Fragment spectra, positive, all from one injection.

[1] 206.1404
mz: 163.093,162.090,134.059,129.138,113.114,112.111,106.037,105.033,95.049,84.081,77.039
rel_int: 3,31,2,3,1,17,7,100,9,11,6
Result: Fragments with one fitting formula: 112.111 C7H14N+, 84.081 C5H10N+. tR 4.0 min.

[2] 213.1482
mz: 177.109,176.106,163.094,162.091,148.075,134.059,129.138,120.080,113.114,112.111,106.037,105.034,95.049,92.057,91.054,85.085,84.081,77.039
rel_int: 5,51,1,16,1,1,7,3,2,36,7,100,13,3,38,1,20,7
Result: Unknown. tR 4.1 min.

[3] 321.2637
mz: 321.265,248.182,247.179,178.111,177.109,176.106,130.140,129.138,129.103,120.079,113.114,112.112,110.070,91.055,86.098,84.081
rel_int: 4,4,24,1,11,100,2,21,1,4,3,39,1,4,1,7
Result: [M+H]+ of C18H32N4O; best candidate, uncertain: NCCCNCCCCNCCCNC(=O)Cc1ccccc1. (p = 0.69). tR 4.1 min.
Candidates for C18H32N4O [M+H]+, with the chance of each: NCCCNCCCCNCCCNC(=O)Cc1ccccc1, p=0.69 | none of these, p=0.31
Annotated peaks: 84.081 C5H10N+ | 112.112 C7H14N+ | 129.138 C7H17N2+ | 176.106 C11H14NO+ | 247.179 C15H23N2O+ | 321.265 C18H33N4O+ precursor

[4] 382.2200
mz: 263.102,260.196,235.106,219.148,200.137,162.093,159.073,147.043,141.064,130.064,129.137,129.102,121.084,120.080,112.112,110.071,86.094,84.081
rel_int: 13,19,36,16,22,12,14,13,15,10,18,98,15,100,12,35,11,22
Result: Fragments with one fitting formula: 129.137 C7H17N2+, 120.080 C8H10N+, 112.112 C7H14N+, 86.094 C5H12N+, 84.081 C5H10N+. tR 4.2 min.

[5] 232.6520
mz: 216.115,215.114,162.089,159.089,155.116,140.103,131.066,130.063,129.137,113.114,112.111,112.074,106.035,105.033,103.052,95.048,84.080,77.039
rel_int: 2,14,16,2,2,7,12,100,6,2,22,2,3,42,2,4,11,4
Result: No annotation. tR 4.3 min.

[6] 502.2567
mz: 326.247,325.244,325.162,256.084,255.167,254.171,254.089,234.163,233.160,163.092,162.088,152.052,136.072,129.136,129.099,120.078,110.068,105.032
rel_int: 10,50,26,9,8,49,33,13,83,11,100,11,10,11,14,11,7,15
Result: Fragments with one fitting formula: 129.136 C7H17N2+. tR 4.4 min.

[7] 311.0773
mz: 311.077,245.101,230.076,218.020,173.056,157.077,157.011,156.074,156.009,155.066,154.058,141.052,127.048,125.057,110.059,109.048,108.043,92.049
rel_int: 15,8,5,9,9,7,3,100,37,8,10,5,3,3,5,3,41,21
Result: Likely Sulfadimethoxine, COc1cc(NS(=O)(=O)c2ccc(N)cc2)nc(OC)n1 (C12H14N4O4S, [M+H]+). (p = 0.79). tR 4.4 min.
Candidates for C12H14N4O4S [M+H]+, with the chance of each: Sulfadimethoxine, COc1cc(NS(=O)(=O)c2ccc(N)cc2)nc(OC)n1, p=0.79 | sulphamoprine, COc1cc(OC)nc(NS(=O)(=O)c2ccc(N)cc2)n1, p=0.09 | Sulfadoxine, COc1ncnc(NS(=O)(=O)c2ccc(N)cc2)c1OC, p=0.05 | none of these, p=0.07
Annotated peaks: 92.049 C6H6N+ (piece *c1ccc(N)cc1) | 108.043 C6H6NO+ | 110.059 C6H8NO+ | 154.058 C6H8N3O2+ (piece *Nc1cc(OC)nc(OC)n1) | 156.074 C6H10N3O2+ (piece *Nc1cc(OC)nc(OC)n1) | 173.056 C6H9N2O4+ | 245.101 C12H13N4O2+ | 311.077 C12H15N4O4S+ precursor

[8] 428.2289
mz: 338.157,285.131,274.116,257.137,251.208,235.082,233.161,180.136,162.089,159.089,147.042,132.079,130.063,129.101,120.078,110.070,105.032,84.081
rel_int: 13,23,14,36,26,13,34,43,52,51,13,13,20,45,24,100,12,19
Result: Fragments with one fitting formula: 84.081 C5H10N+. tR 4.4 min.

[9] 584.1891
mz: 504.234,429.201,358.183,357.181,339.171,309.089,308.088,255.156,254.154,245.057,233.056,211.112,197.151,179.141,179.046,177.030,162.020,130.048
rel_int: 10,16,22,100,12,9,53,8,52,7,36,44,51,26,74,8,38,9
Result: Formula candidates: C30H34NO9S+ 0.12. tR 4.5 min.

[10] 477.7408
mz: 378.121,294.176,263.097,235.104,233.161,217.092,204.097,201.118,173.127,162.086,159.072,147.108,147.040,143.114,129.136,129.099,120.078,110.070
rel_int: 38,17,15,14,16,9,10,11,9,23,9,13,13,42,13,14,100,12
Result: Fragments with one fitting formula: 129.136 C7H17N2+. tR 4.6 min.

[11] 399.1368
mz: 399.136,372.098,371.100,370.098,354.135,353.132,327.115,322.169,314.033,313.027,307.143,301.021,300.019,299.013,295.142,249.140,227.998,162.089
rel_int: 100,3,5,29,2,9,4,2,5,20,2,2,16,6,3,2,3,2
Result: Losses from the precursor: CH2O2 to 353.132. Formula candidates: C21H23N2O4S+ 0.29. tR 4.6 min.

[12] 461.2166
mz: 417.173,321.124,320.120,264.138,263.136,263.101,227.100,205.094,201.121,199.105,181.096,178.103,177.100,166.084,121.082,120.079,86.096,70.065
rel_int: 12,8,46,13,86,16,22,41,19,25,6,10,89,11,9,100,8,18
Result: Fragments with one fitting formula: 86.096 C5H12N+, 70.065 C4H8N+. tR 4.7 min.

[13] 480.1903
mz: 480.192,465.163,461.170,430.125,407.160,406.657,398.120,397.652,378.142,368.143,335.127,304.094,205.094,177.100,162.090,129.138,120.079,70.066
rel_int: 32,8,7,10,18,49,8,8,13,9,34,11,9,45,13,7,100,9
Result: Fragments with one fitting formula: 129.138 C7H17N2+, 70.066 C4H8N+. tR 4.7 min.

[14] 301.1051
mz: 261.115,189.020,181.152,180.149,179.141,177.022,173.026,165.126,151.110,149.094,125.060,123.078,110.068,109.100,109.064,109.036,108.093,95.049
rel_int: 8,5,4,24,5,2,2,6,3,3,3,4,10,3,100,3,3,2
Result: Tentatively 1,3-bis(4-hydroxy-3-methoxyphenyl)prop-2-en-1-one, COc1cc(C=CC(=O)c2ccc(O)c(OC)c2)ccc1O or a related isomer (C17H16O5, [M+H]+). This scan alone may not settle the call. (p = 0.52). tR 4.9 min.
Candidates for C17H16O5 [M+H]+, with the chance of each: 1,3-bis(4-hydroxy-3-methoxyphenyl)prop-2-en-1-one, COc1cc(C=CC(=O)c2ccc(O)c(OC)c2)ccc1O, p=0.35 | none of these, p=0.65
Annotated peaks: 109.064 C7H9O+

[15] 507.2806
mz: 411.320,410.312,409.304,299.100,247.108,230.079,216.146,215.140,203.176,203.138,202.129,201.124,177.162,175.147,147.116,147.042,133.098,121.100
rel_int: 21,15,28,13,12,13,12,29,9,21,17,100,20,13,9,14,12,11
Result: Losses from the precursor: H3PO4 to 409.304. Fragments with one fitting formula: 147.116 C11H15+, 121.100 C9H13+. tR 5.4 min.

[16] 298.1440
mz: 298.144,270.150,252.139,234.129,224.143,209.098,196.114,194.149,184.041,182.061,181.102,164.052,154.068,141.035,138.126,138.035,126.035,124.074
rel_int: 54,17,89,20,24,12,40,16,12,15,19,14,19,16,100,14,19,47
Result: Ion C15H24NO3S+, likely [M+H]+ of C15H23NO3S; structure open. This scan alone may not settle the call. (p = 0.71). tR 5.5 min.
Annotated peaks: 124.074 C7H10NO+ | 126.035 C6H8NS+ | 138.035 C7H8NS+ | 138.126 C9H16N+ | 141.035 C7H9OS+ | 154.068 C8H12NS+ | 164.052 C9H10NS+ | 181.102 C11H17S+ | 182.061 C9H12NOS+ | 184.041 C8H10NO2S+ | 196.114 C11H18NS+ | 209.098 C12H17OS+ | 224.143 C13H22NS+ | 234.129 C14H20NS+ | 252.139 C14H22NOS+ | 270.150 C14H24NO2S+ | 298.144 C15H24NO3S+ precursor

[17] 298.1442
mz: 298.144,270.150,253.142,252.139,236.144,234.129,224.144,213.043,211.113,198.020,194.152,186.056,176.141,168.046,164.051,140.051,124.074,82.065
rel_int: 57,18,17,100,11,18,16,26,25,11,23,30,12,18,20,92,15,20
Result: Ion C15H24NO3S+, likely [M+H]+ of C15H23NO3S; structure open. (p = 0.86). tR 5.7 min.
Annotated peaks: 82.065 C5H8N+ | 124.074 C7H10NO+ | 140.051 C7H10NS+ | 164.051 C9H10NS+ | 168.046 C8H10NOS+ | 176.141 C12H18N+ | 186.056 C8H12NO2S+ | 194.152 C12H20NO+ | 198.020 C8H8NO3S+ | 211.113 C12H19OS+ | 224.144 C13H22NS+ | 234.129 C14H20NS+ | 236.144 C14H22NS+ | 252.139 C14H22NOS+ | 270.150 C14H24NO2S+ | 298.144 C15H24NO3S+ precursor

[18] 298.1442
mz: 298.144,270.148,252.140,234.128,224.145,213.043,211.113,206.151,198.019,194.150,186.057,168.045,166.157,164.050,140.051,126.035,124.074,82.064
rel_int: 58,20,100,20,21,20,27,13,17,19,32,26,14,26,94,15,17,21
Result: Ion C15H24NO3S+, likely [M+H]+ of C15H23NO3S; structure open. (p = 0.85). tR 5.7 min.
Annotated peaks: 82.064 C5H8N+ | 124.074 C7H10NO+ | 126.035 C6H8NS+ | 140.051 C7H10NS+ | 164.050 C9H10NS+ | 166.157 C11H20N+ | 168.045 C8H10NOS+ | 186.057 C8H12NO2S+ | 194.150 C12H20NO+ | 198.019 C8H8NO3S+ | 206.151 C13H20NO+ | 211.113 C12H19OS+ | 224.145 C13H22NS+ | 234.128 C14H20NS+ | 252.140 C14H22NOS+ | 270.148 C14H24NO2S+ | 298.144 C15H24NO3S+ precursor

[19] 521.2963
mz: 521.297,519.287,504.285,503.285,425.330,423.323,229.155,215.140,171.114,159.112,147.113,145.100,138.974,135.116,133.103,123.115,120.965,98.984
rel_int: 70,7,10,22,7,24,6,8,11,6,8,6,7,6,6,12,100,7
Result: Tentative composition C27H47NaO6P+. tR 6.0 min.

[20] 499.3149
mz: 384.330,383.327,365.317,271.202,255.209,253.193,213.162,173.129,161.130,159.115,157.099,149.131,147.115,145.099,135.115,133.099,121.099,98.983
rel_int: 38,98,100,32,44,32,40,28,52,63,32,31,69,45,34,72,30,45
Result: Tentative composition C27H48O6P+. This ion alone may not settle the call. (p = 0.78). tR 6.0 min.
Annotated peaks: 98.983 H4O4P+ | 121.099 C9H13+ | 133.099 C10H13+ | 135.115 C10H15+ | 145.099 C11H13+ | 147.115 C11H15+ | 149.131 C11H17+ | 157.099 C12H13+ | 159.115 C12H15+ | 161.130 C12H17+ | 173.129 C13H17+ | 213.162 C16H21+ | 255.209 C19H27+ | 271.202 C19H27O+

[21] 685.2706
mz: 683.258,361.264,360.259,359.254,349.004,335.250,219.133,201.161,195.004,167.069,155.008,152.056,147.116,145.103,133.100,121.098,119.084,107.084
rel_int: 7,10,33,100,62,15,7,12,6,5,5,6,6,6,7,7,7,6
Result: Fragments with one fitting formula: 147.116 C11H15+. Formula candidates: C36H42N2NaO10+ 0.09. tR 6.1 min.

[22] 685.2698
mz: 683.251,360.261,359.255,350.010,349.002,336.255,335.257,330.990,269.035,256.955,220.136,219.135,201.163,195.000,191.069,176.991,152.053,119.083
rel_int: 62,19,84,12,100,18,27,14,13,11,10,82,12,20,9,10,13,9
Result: Not annotated. tR 6.1 min.

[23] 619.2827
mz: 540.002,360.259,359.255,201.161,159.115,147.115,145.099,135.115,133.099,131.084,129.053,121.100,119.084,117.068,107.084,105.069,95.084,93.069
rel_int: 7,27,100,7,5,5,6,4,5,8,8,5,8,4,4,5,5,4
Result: Tentatively the lipid LPI 20:5 (C29H47O12P, [M+H]+). (p = 0.53). tR 6.2 min.
Annotated peaks: 93.069 C7H9+ | 95.084 C7H11+ | 105.069 C8H9+ | 107.084 C8H11+ | 119.084 C9H11+ | 121.100 C9H13+ | 129.053 C6H9O3+ | 131.084 C10H11+ | 133.099 C10H13+ | 145.099 C11H13+ | 147.115 C11H15+ | 159.115 C12H15+ | 201.161 C15H21+ | 359.255 C23H35O3+

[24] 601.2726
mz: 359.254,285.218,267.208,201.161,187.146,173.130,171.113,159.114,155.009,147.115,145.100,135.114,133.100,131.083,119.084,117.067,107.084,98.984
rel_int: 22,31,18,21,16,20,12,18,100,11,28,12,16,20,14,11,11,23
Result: Tentative composition C29H46O11P+. (p = 0.68). tR 6.2 min.
Annotated peaks: 98.984 H4O4P+ | 107.084 C8H11+ | 119.084 C9H11+ | 131.083 C10H11+ | 133.100 C10H13+ | 135.114 C10H15+ | 145.100 C11H13+ | 147.115 C11H15+ | 155.009 C3H8O5P+ | 159.114 C12H15+ | 173.130 C13H17+ | 187.146 C14H19+ | 201.161 C15H21+ | 285.218 C20H29O+ | 359.254 C23H35O3+

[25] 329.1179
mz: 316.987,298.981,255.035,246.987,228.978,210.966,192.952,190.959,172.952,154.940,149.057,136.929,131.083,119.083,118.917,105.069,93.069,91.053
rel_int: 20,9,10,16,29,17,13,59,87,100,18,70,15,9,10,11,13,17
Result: Fragments with one fitting formula: 105.069 C8H9+. tR 6.2 min.

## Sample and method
Source given for the study: food metagenome
Acquired on: maXis
Extract: ethanol-water
Material: food
Method: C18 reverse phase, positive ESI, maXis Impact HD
Project: GFOP - Food - Plate1-26;28
